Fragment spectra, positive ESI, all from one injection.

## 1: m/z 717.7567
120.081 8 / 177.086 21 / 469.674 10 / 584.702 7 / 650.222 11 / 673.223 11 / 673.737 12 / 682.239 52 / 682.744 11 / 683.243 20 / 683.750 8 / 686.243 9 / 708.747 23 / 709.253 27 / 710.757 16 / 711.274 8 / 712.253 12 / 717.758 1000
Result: Low-mass fragments fit 120.081 C8H10N+. tR 3.7 min.

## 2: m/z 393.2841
125.070 33 / 208.148 31 / 209.129 78 "C11H17N2O2+" / 210.121 39 / 219.113 26 / 229.920 27 / 274.193 27 / 275.177 61 "C16H23N2O2+" / 292.202 121 "C16H26N3O2+" / 293.188 122 "C16H25N2O3+" / 294.201 26 / 296.164 21 / 302.186 172 / 376.260 1000 "C21H34N3O3+" / 377.263 197 / 378.274 33
Result: Tentatively CC(C)(C)C(=O)Nc1cc(NC(=O)C(C)(C)C)cc(NC(=O)C(C)(C)C)c1 (C21H33N3O3, [M+NH4]+). Class: Benzene and substituted derivatives. tR 5.6 min.
Chance of each structure for C21H33N3O3 [M+NH4]+: CC(C)(C)C(=O)Nc1cc(NC(=O)C(C)(C)C)cc(NC(=O)C(C)(C)C)c1: 0.66; N-[3,5-bis(2-methylbutanoylamino)phenyl]-2-methylbutanamide, CCC(C)C(=O)Nc1cc(NC(=O)C(C)CC)cc(NC(=O)C(C)CC)c1: 0.05; other: 0.29

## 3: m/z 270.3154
85.102 61 "C6H13+" / 100.115 39 / 102.129 76 / 114.922 52 / 156.037 42 / 158.926 53 / 184.205 70 / 186.223 592 "C12H28N+" / 187.024 51 / 187.225 85 / 270.316 1000 "C18H40N+ precursor"
Result: Ion formula C18H40N+; adduct and structure open. Class: Organonitrogen compounds. A better scan would help confirm this. tR 6.1 min.

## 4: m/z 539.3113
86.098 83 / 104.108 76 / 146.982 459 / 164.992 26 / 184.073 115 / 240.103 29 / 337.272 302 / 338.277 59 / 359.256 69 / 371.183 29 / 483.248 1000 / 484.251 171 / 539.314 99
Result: Low-mass fragments fit 104.108 C5H14NO+, 86.098 C5H12N+. tR 6.2 min.

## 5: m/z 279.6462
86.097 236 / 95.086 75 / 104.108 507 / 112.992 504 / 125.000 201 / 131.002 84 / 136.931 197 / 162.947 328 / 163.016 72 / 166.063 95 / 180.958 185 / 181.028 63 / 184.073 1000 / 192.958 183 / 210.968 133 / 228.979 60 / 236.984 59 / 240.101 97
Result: Unknown. tR 6.3 min.

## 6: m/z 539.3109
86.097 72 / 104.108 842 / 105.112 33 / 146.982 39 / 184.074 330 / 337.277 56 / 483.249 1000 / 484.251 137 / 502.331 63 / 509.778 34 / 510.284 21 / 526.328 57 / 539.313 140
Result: Ranked ion formulas (unconfirmed): C31H43N2O6+, score 0.08. Low-mass fragments fit 104.108 C5H14NO+, 86.097 C5H12N+. tR 6.3 min.

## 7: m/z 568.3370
86.098 67 "C5H12N+" / 104.108 437 "C5H14NO+" / 105.111 30 / 125.001 49 "C2H6O4P+" / 146.982 38 / 166.062 23 / 184.074 1000 / 185.078 72 / 258.110 27 / 507.248 205 / 508.253 40 / 550.327 38 / 551.331 25 / 566.321 26 / 568.340 168 "C30H51NO7P+ precursor"
Result: Likely the lipid LPC 22:6 (C30H50NO7P, [M+H]+). tR 6.3 min.

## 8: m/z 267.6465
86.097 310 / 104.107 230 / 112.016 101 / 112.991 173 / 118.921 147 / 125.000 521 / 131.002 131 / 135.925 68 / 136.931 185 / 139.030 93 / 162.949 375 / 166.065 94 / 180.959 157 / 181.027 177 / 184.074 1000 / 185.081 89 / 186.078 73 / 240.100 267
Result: No annotation. tR 6.3 min.

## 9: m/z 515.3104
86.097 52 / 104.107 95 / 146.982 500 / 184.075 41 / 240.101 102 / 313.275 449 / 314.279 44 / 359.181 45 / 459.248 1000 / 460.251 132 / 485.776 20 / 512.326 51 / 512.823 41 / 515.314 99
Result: Low-mass fragments fit 104.107 C5H14NO+, 86.097 C5H12N+. tR 6.4 min.

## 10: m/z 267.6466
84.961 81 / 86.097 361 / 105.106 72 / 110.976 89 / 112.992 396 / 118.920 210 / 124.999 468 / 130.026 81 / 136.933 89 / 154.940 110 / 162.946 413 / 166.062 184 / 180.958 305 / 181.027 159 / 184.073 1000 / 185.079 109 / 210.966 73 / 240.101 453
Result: Unassigned. tR 6.4 min.

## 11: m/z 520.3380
86.098 69 / 104.108 386 "C5H14NO+" / 146.980 111 / 184.074 1000 / 185.079 86 / 238.910 42 / 313.276 68 "C19H37O3+" / 459.248 114 / 460.259 55 / 502.321 54 / 518.319 46 / 520.335 77
Result: Tentatively the lipid LPC 18:2 (C26H50NO7P, [M+H]+). tR 6.4 min.

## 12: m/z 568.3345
81.070 26 / 86.098 41 "C5H12N+" / 104.108 522 "C5H14NO+" / 124.999 37 / 146.982 210 "C2H5NaO4P+" / 184.074 393 / 185.077 29 / 363.289 105 / 364.296 21 / 385.268 25 / 431.186 38 / 475.217 23 / 478.257 29 / 509.264 1000 "C25H43NaO7P+" / 510.269 303 / 511.269 49 / 568.341 166 "C28H52NNaO7P+ precursor"
Result: Likely formula C28H52NO7P ([M+Na]+, ion C28H52NNaO7P+). Class: Glycerophospholipids. tR 6.5 min.

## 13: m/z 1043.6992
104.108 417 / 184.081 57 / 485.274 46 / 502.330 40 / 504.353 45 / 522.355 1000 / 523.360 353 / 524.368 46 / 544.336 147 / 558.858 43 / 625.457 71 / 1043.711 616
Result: Ion formula C52H105N2O14P2+; adduct and structure open. A better scan would help confirm this. Much of the strong signal is not assigned to this ion. tR 6.6 min.

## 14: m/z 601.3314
98.985 61 "H4O4P+" / 155.011 211 "C3H8O5P+" / 173.023 25 / 195.014 20 / 258.950 20 / 261.036 56 / 267.270 24 / 317.061 39 / 339.381 21 / 341.305 1000 "C21H41O3+" / 342.310 229 / 343.312 45 / 465.265 21 / 468.182 25
Result: Likely the lipid LPI 18:0 (C27H53O12P, [M+H]+). tR 6.9 min.

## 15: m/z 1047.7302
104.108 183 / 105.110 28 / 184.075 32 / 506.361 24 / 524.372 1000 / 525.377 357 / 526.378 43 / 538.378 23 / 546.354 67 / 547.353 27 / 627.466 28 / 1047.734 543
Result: Ion formula C52H109N2O14P2+; adduct and structure open. Much of the strong signal is not assigned to this ion. tR 7.1 min.

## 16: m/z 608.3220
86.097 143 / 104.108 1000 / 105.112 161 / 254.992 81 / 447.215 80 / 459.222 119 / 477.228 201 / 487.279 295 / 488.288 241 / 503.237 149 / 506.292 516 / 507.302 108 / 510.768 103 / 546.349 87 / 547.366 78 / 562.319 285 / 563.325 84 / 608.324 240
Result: Neutral losses: CH2O2 to 562.319. Low-mass fragments fit 104.108 C5H14NO+, 86.097 C5H12N+. tR 7.1 min.

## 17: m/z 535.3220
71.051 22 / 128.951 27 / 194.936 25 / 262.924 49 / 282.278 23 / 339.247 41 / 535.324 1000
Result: Best ion formula, uncertain: C28H48NaO8+. This ion alone may not settle the call. tR 8.1 min.

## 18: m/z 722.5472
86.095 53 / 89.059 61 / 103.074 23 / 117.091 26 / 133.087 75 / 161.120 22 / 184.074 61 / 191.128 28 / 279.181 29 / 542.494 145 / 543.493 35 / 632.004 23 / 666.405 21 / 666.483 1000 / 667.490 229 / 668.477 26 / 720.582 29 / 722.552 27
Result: Low-mass fragments fit 133.087 C6H13O3+, 89.059 C4H9O2+. tR 8.3 min.

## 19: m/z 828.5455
89.060 59 / 133.086 78 / 146.982 130 "C2H5NaO4P+" / 177.106 49 / 180.007 53 / 184.073 1000 / 185.083 55 "C9H13O4+" / 206.149 44 / 273.167 44 "C12H26NaO5+" / 624.518 48 / 645.487 229 / 646.490 103 / 759.559 54 / 769.472 136 / 770.500 79 / 825.489 132 / 826.493 76 / 828.545 385
Result: Best ion formula, uncertain: C46H80NNaO8P+. Class: Glycerophospholipids. tR 8.5 min.

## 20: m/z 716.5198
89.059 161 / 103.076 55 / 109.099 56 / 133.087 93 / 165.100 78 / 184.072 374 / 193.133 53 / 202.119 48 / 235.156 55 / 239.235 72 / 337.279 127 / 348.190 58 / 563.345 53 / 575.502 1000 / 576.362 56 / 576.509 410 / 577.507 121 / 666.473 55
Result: Ion formula C39H75NO8P+; adduct and structure open. A better scan would help confirm this. tR 8.7 min.

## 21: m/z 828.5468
86.097 45 "C5H12N+" / 89.061 50 / 129.088 48 / 133.087 67 / 146.983 196 "C2H5NaO4P+" / 147.119 40 / 184.074 1000 / 305.982 87 / 306.986 47 / 623.512 40 / 645.483 230 / 646.497 114 / 648.480 44 / 760.498 40 / 769.474 331 / 770.493 95 / 825.468 102 / 828.550 370 "C46H80NNaO8P+ precursor"
Result: Best ion formula, uncertain: C46H80NNaO8P+. Class: Glycerophospholipids. tR 8.8 min.

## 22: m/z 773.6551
89.061 98 / 103.077 49 / 124.999 77 / 133.085 100 / 146.982 98 / 159.138 41 "C9H19O2+" / 184.074 1000 / 185.077 59 / 309.223 35 / 359.202 35 / 373.221 46 / 385.275 179 / 390.278 80 "C20H41NO4P+" / 465.931 32 / 573.479 57 "C32H66N2O4P+" / 595.468 126 / 633.528 43 "C36H74O6P+" / 719.457 165
Result: Tentatively the lipid SM 39:1;O2 (C44H89N2O6P, [M+H]+). A better scan would help confirm this. tR 8.8 min.

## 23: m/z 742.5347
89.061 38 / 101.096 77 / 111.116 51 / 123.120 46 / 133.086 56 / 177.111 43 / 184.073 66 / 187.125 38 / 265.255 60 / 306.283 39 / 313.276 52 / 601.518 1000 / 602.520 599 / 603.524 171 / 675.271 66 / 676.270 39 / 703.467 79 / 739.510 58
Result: Ion formula C41H77NO8P+; adduct and structure open. A better scan would help confirm this. tR 8.8 min.

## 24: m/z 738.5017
89.061 134 / 103.075 185 "C5H11O2+" / 133.087 228 / 146.983 98 "C2H5NaO4P+" / 159.139 82 "C9H19O2+" / 164.010 323 / 184.076 121 / 339.296 69 / 575.497 72 / 576.514 119 / 597.487 175 "C37H66NaO4+" / 598.494 86 "C33H70NNaO4P+" / 599.502 214 "C37H68NaO4+" / 601.516 1000 "C37H70NaO4+" / 602.520 252 / 695.465 128 "C37H69NaO8P+" / 696.437 86 / 738.499 220 "C39H74NNaO8P+ precursor"
Result: Best ion formula, uncertain: C39H74NNaO8P+. Class: Glycerophospholipids. tR 8.8 min.

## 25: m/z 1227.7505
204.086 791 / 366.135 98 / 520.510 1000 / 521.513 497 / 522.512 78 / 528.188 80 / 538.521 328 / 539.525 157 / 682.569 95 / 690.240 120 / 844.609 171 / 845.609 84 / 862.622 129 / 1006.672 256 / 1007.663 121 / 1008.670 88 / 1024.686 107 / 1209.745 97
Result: Ion formula C60H111N2O23+; adduct and structure open. Much of the strong signal is not assigned to this ion. tR 8.9 min.

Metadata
Organism or sample type: Homo sapiens
Instrument: maXis
Clinical group: inflammatory bowel disease
Material: blood serum
Dataset: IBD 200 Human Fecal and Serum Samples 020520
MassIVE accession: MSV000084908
